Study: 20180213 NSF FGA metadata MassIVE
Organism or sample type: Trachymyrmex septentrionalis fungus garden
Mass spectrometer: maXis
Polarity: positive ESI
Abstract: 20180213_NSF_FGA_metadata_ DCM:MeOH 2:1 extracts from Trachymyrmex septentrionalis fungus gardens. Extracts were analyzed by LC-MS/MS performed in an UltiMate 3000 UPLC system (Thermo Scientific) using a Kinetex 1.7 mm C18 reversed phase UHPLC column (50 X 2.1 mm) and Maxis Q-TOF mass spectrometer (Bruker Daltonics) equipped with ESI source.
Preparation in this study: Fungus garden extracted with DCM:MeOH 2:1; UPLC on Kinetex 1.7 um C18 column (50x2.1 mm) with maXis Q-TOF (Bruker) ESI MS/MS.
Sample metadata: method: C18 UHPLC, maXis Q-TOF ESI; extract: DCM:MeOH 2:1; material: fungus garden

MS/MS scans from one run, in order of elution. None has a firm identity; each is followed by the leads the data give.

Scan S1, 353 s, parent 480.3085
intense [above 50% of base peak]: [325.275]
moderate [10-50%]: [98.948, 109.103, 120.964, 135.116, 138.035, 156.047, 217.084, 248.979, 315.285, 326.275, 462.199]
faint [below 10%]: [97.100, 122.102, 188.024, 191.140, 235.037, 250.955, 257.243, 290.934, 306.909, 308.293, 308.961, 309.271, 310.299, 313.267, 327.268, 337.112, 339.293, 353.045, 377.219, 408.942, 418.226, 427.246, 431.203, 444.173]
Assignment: Best ion formula, uncertain: C23H47NO7P+. (p = 0.84).
Peak assignments: 325.275 = C20H37O3+; 308.293 = C20H38NO+; 217.084 = C6H18O6P+; 135.116 = C10H15+; 97.100 = C7H13+

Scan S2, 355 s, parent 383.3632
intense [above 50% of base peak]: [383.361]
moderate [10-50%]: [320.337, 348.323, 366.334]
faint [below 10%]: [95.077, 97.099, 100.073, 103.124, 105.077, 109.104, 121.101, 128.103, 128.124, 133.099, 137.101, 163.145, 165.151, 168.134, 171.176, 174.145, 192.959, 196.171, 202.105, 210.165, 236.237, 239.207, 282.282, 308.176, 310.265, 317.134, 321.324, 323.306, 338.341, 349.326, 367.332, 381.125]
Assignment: Best ion formula, uncertain: C23H47N2O2+. (p = 0.68).
Peak assignments: 383.361 = precursor; 367.332 = C22H43N2O2+ (loss of CH4); 366.334 = C23H44NO2+ (loss of NH3); 348.323 = C23H42NO+ (loss of H2O + NH3); 338.341 = C22H44NO+ (loss of CH3NO); 323.306 = C20H39N2O+ (loss of C3H8O); 321.324 = C21H41N2+ (loss of C2H6O2); 236.237 = C16H30N+; 163.145 = C7H19N2O2+; 121.101 = C9H13+; 103.124 = C5H15N2+

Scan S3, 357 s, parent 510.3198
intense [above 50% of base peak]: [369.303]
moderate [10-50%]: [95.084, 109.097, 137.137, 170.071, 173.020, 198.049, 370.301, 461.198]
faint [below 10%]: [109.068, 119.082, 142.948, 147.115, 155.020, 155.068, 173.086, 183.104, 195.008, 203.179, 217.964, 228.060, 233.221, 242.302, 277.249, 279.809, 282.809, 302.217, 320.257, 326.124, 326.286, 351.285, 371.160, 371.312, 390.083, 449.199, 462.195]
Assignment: Best ion formula, uncertain: C24H49NO8P+.

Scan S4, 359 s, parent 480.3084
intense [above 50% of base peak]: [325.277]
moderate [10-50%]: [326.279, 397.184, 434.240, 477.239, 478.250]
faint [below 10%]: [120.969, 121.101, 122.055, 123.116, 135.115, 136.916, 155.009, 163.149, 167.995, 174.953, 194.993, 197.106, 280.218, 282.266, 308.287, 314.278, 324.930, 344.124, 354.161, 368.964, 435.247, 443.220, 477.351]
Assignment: Best ion formula, uncertain: C23H47NO7P+. Much of the strong signal is not assigned to this ion.

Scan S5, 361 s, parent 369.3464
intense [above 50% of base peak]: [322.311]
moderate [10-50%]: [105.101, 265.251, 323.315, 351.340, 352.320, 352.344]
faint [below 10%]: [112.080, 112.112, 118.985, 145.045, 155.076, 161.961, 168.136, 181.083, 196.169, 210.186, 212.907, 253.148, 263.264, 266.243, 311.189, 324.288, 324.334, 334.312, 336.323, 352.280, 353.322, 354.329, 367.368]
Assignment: Best ion formula, uncertain: C22H45N2O2+. (p = 0.86).
Peak assignments: 352.320 = C22H42NO2+ (loss of NH3); 334.312 = C22H40NO+ (loss of H2O + NH3); 324.288 = C20H38NO2+ (loss of C2H7N); 322.311 = C21H40NO+ (loss of CH5NO); 265.251 = C18H33O+; 210.186 = C13H24NO+; 196.169 = C12H22NO+; 112.112 = C7H14N+; 105.101 = C4H13N2O+

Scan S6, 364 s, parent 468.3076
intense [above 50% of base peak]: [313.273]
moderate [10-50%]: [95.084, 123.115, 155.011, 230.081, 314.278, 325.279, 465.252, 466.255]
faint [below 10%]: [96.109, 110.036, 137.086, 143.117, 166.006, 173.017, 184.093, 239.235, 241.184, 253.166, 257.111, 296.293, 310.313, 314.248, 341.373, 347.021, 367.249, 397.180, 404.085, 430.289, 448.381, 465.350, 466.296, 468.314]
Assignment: A weak lead: LPA 19:1, C22H43O7P, [M+NH4]+. (p = 0.58).
Peak assignments: 430.289 = C19H45NO7P+ (loss of C3H2); 314.248 = C21H32NO+; 313.273 = C19H37O3+; 296.293 = C19H38NO+; 239.235 = C16H31O+; 155.011 = C3H8O5P+

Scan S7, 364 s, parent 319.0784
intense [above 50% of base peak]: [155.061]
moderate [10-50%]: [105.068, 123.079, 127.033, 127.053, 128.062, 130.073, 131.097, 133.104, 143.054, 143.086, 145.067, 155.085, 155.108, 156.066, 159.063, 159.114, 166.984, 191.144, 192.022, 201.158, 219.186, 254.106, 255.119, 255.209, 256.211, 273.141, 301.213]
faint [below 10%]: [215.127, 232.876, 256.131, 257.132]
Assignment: By mass alone: 155.085 C12H11+.

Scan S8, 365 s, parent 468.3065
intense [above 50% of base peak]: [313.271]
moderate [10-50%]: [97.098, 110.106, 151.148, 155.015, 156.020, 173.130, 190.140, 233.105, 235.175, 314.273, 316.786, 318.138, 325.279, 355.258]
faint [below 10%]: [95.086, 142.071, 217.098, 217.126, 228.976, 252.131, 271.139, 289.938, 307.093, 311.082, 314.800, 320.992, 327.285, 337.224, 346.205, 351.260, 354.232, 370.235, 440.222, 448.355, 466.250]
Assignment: The ion is C22H47NO7P+. This scan alone may not settle the call. (p = 0.94).
Peak assignments: 370.235 = C16H37NO6P+ (loss of C6H10O); 355.258 = C17H40O5P+; 313.271 = C19H37O3+; 217.098 = C10H18O3P+; 151.148 = C11H19+; 95.086 = C7H11+

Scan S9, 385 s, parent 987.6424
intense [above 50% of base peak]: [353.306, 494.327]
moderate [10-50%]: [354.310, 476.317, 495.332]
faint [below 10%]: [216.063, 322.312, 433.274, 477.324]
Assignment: Best ion formula, uncertain: C48H97N2O14P2+. Class: Glycerophospholipids. (p = 0.83).
Peak assignments: 322.312 = C21H40NO+

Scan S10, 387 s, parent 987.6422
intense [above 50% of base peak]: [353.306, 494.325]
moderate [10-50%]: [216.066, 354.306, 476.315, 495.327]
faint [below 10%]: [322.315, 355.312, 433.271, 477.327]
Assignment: Best ion formula, uncertain: C48H97N2O14P2+. (p = 0.83).
Peak assignments: 216.066 = C12H10NO3+

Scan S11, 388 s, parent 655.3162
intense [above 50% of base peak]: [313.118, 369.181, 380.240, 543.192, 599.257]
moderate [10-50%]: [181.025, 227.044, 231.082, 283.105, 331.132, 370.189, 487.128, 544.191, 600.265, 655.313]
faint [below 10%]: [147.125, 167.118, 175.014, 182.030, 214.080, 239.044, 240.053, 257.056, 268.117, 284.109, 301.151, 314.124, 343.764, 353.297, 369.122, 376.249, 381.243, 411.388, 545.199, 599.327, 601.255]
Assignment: Precursor loses C4H8 to 599.257. By mass alone: 147.125 C5H15N4O+.

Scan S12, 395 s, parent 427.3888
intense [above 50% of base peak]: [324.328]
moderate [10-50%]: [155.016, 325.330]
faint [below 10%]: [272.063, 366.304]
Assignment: Tentatively carboxymethyl-dimethyl-[3-(octadecanoylamino)propyl]azanium, CCCCCCCCCCCCCCCCCC(=O)NCCC[N+](C)(C)CC(=O)[O-] or a related isomer (C25H50N2O3, [M+H]+). (p = 0.66).
Possible structures for C25H50N2O3 [M+H]+ (probability): 66% carboxymethyl-dimethyl-[3-(octadecanoylamino)propyl]azanium, CCCCCCCCCCCCCCCCCC(=O)NCCC[N+](C)(C)CC(=O)[O-]; 6% CC(C)CCCCCCCCCCCCCCC(=O)NCCC[N+](C)(C)CC(=O)[O-]; 28% none of these
Peak assignments: 324.328 = C21H42NO+

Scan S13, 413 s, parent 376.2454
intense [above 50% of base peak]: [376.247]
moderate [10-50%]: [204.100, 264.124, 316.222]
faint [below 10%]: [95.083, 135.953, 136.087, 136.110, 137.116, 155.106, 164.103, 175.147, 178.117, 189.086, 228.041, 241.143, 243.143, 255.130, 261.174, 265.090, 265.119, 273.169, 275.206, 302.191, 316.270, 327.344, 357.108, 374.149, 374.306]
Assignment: Best ion formula, uncertain: C20H35NNaO4+. This scan alone may not settle the call. (p = 0.79).
Peak assignments: 376.247 = precursor; 316.222 = C18H31NNaO2+ (loss of C2H4O2); 241.143 = C13H21O4+; 204.100 = C10H15NNaO2+; 175.147 = C13H19+; 164.103 = C8H15NNaO+; 155.106 = C9H15O2+; 136.110 = C7H15NNa+

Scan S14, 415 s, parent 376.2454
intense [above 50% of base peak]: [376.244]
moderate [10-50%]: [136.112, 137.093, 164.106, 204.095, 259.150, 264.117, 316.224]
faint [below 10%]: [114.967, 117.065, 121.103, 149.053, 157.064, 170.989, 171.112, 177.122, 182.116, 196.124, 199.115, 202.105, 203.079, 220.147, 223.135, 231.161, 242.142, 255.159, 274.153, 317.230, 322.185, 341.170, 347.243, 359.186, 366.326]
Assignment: Best ion formula, uncertain: C20H35NNaO4+. This scan alone may not settle the call.

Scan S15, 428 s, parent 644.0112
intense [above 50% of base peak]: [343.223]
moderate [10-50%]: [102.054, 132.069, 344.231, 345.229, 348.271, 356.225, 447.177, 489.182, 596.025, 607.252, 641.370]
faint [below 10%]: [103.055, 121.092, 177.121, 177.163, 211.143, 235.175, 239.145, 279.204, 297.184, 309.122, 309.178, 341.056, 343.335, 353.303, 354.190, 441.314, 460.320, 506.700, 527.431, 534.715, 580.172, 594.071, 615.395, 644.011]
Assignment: By mass alone: 103.055 C8H7+, 102.054 C4H8NO2+.
